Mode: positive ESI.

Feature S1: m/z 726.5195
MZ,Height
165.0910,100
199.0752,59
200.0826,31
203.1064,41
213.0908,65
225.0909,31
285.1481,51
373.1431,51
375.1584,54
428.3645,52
No formula scored well. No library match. Retention time: 10.2 min.

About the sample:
Source: Euphorbiaceae
Mass spectrometer: Q-Exactive Plus
Preparation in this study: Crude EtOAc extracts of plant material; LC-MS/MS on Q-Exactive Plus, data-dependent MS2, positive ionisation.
Method: Q-Exactive Plus, ddMS2, positive mode
Material: plant crude extract
Extract: ethyl acetate
Setting: New Caledonia
Title: New Caledonian Euphorbiaceae part2
